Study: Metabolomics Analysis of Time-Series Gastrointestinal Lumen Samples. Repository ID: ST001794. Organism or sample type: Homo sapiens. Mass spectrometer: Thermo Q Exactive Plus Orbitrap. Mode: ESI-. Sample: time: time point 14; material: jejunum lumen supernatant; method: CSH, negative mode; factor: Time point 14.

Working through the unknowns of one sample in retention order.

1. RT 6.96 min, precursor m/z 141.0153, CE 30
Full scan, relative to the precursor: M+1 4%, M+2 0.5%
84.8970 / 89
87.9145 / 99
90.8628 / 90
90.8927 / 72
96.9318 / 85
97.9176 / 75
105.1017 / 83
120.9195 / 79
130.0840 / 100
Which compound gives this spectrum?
Likely inorganic or metal-containing ion.

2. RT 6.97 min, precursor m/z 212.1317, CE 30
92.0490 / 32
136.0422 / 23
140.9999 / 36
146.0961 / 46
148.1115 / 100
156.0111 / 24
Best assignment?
Formula: undetermined. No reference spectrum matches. The spectrum may be mixed.

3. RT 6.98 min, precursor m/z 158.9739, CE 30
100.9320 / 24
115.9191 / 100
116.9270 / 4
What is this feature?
Likely inorganic or metal-containing ion.

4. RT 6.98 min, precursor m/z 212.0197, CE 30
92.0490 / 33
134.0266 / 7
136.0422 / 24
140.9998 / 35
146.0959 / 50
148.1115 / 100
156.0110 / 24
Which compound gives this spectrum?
Formula: undetermined. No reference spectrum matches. The spectrum may be mixed.

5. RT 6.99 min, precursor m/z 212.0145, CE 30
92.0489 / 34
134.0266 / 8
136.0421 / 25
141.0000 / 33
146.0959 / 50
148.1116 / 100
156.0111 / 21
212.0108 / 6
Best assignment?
Formula: undetermined. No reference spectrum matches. The spectrum may be mixed.

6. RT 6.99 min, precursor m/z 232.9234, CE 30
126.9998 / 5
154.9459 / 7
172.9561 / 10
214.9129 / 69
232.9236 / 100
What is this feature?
Likely inorganic or metal-containing ion.

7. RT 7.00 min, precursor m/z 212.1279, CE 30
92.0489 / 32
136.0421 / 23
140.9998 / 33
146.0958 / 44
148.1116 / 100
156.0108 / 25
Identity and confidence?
Neutral losses: CH2O2 + H2O to 148.1116. Formula: undetermined. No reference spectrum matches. The spectrum may be mixed.

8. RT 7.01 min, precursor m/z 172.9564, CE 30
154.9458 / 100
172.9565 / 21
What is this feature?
Neutral losses: H2O to 154.9458. Tentative formulas, best first: C7H3Cl2O- 0.61. Top candidate: [M-H]- of C7H4Cl2O. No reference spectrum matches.
